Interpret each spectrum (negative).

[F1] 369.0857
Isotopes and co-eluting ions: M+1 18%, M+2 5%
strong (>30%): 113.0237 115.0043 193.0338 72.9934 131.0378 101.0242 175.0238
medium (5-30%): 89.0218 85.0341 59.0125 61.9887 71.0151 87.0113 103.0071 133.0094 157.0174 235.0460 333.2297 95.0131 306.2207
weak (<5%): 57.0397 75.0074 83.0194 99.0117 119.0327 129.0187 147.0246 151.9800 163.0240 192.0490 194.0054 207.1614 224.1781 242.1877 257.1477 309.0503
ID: Ion formula probably C13H21O10S-. Observed at 7.6 min.
Peaks: 193.0338 C10H9O2S-; 175.0238 C10H7OS-; 157.0174 C3H9O5S-; 115.0043 C4H3O4-; 101.0242 C4H5O3-; 95.0131 C5H3O2-; 72.9934 C2HO3-; 71.0151 C3H3O2-

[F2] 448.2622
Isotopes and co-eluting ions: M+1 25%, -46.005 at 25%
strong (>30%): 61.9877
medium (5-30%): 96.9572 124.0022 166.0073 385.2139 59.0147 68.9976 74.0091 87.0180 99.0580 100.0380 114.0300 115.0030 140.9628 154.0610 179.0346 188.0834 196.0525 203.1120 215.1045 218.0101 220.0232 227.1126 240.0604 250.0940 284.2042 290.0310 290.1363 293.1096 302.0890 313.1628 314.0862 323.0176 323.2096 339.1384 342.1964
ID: Low-mass fragments fit 115.0030 C4H3O4-, 99.0580 C4H7N2O-, 59.0147 C2H3O2-. Formula: undetermined. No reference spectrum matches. Observed at 7.2 min.

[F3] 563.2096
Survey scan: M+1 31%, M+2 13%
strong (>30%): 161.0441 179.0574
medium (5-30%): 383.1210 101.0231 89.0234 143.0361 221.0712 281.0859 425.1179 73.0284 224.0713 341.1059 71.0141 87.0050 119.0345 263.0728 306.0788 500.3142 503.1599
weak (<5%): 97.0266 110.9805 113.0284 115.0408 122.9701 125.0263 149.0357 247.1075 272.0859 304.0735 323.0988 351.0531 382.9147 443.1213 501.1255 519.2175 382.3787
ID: Ion formula probably C28H35O12-. Observed at 7.2 min.

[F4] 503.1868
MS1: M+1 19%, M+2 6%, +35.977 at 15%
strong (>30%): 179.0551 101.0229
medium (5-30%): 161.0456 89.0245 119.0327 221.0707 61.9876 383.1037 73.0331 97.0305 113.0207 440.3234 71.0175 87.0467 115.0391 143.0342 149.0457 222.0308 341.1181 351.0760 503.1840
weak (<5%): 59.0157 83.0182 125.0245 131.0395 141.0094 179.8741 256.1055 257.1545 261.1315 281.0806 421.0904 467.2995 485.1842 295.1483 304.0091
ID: Low-mass fragments fit 89.0245 C3H5O3-, 87.0467 C4H7O2-. Often a marker: 89.0245 (lactate); isomers are possible. Formula: undetermined. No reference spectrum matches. Observed at 7.4 min.

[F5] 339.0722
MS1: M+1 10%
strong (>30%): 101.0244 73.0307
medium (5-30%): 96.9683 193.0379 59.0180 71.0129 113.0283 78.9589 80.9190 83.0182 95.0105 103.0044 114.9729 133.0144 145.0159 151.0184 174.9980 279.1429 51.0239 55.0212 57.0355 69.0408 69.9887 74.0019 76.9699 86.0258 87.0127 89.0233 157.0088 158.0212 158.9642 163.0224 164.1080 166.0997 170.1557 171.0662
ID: Low-mass fragments fit 103.0044 C3H3O4-, 86.0258 C3H4NO2-, 73.0307 C3H5O2-, 71.0129 C3H3O2-, 57.0355 C3H5O-. Formula: undetermined. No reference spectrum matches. Observed at 7.2 min.

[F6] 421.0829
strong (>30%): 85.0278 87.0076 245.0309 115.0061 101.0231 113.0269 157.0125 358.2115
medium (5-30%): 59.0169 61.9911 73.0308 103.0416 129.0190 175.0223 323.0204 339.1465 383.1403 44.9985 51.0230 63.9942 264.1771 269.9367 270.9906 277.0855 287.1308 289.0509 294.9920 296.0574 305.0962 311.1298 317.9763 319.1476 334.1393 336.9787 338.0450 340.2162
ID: Low-mass fragments fit 113.0269 C5H5O3-, 73.0308 C3H5O2-. Often a marker: 113.0269 (hexuronic acid or hexose fragment); isomers are possible. Formula: undetermined. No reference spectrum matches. Observed at 7.2 min.

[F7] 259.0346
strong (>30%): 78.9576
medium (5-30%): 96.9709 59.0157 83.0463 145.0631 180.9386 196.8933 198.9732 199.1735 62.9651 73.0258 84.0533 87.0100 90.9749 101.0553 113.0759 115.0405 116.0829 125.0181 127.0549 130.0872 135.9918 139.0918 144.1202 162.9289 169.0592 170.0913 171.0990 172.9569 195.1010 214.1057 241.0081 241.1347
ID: Low-mass fragments fit 87.0100 C3H3O3-, 59.0157 C2H3O2-. Formula: undetermined. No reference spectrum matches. Observed at 7.3 min.

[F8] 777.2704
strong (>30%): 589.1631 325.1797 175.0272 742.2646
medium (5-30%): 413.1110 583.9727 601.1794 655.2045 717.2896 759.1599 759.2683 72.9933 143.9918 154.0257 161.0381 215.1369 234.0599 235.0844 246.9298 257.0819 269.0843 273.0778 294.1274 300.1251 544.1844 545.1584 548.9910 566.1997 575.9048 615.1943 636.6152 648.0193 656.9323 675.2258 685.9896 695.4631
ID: Precursor loses H2O to 759.2683. Low-mass fragments fit 72.9933 C2HO3-. Formula: undetermined. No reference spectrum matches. Observed at 7.5 min.

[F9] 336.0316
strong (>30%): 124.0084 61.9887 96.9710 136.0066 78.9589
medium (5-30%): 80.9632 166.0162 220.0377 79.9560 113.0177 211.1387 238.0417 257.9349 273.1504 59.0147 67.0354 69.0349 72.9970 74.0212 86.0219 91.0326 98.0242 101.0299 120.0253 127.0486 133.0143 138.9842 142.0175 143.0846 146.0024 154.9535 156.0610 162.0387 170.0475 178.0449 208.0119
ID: Low-mass fragments fit 59.0147 C2H3O2-. Formula candidates: C11H15NO7PS- (73% of fragment height); C12H15ClNO6S- (78% of fragment height). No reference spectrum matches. Observed at 7.3 min.

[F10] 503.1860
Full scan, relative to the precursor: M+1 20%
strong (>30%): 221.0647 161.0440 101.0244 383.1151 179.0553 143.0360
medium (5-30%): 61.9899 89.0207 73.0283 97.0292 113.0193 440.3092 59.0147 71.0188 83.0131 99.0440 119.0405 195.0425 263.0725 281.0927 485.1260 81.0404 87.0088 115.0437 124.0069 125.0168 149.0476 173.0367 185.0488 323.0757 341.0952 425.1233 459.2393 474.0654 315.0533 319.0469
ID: Low-mass fragments fit 87.0088 C3H3O3-, 59.0147 C2H3O2-. Formula: undetermined. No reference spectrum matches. Observed at 7.2 min.

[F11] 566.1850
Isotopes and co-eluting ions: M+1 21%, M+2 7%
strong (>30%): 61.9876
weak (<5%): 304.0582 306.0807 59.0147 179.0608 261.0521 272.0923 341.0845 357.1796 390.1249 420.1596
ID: Formula candidates: C21H32N3O15- (79% of fragment height). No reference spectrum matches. Observed at 7.4 min.

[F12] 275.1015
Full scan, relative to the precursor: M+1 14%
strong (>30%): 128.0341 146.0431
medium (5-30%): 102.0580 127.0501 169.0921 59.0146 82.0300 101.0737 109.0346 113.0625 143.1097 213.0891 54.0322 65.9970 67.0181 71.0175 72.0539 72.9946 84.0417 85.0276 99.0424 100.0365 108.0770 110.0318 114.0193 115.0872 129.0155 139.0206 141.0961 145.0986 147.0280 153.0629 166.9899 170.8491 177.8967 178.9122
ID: Ion formula probably C14H15N2O4-. Observed at 7.3 min.

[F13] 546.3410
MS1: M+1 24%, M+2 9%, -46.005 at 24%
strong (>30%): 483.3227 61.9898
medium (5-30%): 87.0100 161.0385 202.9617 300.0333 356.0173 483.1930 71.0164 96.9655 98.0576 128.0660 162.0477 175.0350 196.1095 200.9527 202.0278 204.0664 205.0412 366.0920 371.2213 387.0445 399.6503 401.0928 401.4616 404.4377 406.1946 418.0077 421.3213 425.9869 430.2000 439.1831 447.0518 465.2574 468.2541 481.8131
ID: Low-mass fragments fit 87.0100 C3H3O3-. Formula candidates: C31H48NO7- (53% of fragment height). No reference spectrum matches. Observed at 7.2 min.

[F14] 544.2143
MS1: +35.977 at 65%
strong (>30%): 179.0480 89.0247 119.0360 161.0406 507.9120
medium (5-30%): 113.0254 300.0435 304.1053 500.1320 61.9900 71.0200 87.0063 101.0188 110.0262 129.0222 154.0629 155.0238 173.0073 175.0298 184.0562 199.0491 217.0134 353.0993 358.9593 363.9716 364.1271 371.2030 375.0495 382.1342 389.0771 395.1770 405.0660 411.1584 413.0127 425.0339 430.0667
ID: Low-mass fragments fit 113.0254 C5H5O3-, 110.0262 C5H4NO2-, 89.0247 C3H5O3-. Often a marker: 113.0254 (hexuronic acid or hexose fragment), 89.0247 (lactate); isomers are possible. Formula: undetermined. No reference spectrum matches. Observed at 7.2 min.

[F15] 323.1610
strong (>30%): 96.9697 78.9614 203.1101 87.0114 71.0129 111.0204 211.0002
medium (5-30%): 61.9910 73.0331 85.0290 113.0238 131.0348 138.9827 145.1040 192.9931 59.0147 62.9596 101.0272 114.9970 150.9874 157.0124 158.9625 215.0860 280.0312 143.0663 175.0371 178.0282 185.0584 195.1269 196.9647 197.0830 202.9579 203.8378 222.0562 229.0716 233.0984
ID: Low-mass fragments fit 145.1040 C11H13-, 71.0129 C3H3O2-, 59.0147 C2H3O2-. Formula: undetermined. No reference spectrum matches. The spectrum may be mixed. Observed at 7.3 min.

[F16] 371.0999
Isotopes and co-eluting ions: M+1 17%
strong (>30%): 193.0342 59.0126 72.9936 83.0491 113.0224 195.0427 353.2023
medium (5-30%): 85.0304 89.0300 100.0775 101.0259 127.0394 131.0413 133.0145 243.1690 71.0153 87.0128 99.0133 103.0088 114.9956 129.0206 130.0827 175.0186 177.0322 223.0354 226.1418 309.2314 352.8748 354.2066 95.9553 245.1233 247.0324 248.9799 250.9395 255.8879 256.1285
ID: Low-mass fragments fit 85.0304 C4H5O2-, 72.9936 C2HO3-, 71.0153 C3H3O2-. Formula: undetermined. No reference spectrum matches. Observed at 7.2 min.

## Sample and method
Species: Haliotis discus hannai
MS platform: ABI Sciex 5600 TripleTOF
Preparation in this study: Hepatopancreas of three pooled abalones ground in liquid nitrogen, extracted with methanol:acetonitrile:water 2:2:1, dried and reconstituted; HILIC UHPLC (BEH Amide) on TripleTOF 6600, positive and negative mode.
This injection: material: hepatopancreas; method: negative ion mode, HILIC; acclimation: 30 °C for 62 days; treatment: 31 °C acute heat for 3 hours; heat exposure: group H exposure to 31°C for 3hours
Title: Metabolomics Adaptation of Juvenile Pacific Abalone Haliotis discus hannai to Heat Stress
